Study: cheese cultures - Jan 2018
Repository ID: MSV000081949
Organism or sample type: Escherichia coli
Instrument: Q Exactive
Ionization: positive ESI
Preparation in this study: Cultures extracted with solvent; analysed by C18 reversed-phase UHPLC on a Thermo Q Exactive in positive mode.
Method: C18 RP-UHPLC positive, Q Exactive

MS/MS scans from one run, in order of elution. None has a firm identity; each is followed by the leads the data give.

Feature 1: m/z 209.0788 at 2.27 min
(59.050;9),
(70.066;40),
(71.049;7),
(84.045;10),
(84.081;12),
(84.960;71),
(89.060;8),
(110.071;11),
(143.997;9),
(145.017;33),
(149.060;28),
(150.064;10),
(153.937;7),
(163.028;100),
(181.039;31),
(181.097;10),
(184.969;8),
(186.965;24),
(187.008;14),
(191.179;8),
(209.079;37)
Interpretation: Fragments with one fitting formula: 110.071 C5H8N3+, 89.060 C4H9O2+, 84.045 C4H6NO+, 71.049 C4H7O+, 70.066 C4H8N+, 59.050 C3H7O+.

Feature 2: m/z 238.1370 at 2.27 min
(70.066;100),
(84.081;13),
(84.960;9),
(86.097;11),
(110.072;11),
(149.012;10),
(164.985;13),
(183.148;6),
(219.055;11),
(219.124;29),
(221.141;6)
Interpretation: Fragments with one fitting formula: 86.097 C5H12N+, 84.081 C5H10N+, 70.066 C4H8N+. Tentative formulas, best first: C12H20N3S+, score 0.31.

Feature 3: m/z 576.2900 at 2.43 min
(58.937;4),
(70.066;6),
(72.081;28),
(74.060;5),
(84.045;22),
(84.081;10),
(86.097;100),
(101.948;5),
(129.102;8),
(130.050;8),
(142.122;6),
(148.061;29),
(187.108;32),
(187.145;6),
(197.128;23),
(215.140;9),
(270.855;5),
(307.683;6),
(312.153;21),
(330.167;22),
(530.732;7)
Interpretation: Fragments with one fitting formula: 148.061 C5H10NO4+, 130.050 C5H8NO3+, 129.102 C6H13N2O+, 86.097 C5H12N+, 84.081 C5H10N+, 84.045 C4H6NO+, 74.060 C3H8NO+, 72.081 C4H10N+, 70.066 C4H8N+.

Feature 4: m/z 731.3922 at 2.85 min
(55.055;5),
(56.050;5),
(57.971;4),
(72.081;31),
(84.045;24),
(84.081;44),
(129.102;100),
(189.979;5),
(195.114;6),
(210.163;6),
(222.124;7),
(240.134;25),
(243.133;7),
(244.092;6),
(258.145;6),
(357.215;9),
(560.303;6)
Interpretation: Fragments with one fitting formula: 129.102 C6H13N2O+, 84.081 C5H10N+, 84.045 C4H6NO+, 72.081 C4H10N+.

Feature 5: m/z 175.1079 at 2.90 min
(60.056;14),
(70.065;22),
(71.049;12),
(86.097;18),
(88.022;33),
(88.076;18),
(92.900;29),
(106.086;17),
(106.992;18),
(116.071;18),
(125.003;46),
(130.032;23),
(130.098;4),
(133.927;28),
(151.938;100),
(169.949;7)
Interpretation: Tentative composition C7H15N2O3+. This spectrum alone may not be enough to confirm it. Much of the strong signal is not assigned to this ion.

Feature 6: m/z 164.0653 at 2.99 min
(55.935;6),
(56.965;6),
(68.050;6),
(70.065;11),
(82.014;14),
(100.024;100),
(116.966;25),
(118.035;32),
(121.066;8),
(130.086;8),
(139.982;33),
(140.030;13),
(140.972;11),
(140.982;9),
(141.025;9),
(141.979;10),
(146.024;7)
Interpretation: Not annotated.

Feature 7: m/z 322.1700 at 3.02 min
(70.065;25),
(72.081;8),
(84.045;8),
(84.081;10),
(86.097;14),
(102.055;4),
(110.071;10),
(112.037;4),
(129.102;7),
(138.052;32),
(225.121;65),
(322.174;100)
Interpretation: Fragments with one fitting formula: 110.071 C5H8N3+, 102.055 C4H8NO2+, 86.097 C5H12N+, 84.081 C5H10N+, 84.045 C4H6NO+, 72.081 C4H10N+, 70.065 C4H8N+.

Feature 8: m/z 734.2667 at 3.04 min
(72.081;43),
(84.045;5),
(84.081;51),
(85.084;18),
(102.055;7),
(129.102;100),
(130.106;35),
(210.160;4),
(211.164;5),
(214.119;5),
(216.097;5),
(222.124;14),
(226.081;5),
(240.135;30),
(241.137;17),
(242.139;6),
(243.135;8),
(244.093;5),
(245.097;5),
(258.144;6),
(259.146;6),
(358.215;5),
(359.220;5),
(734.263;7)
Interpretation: Fragments with one fitting formula: 129.102 C6H13N2O+, 102.055 C4H8NO2+, 84.081 C5H10N+, 84.045 C4H6NO+, 72.081 C4H10N+.
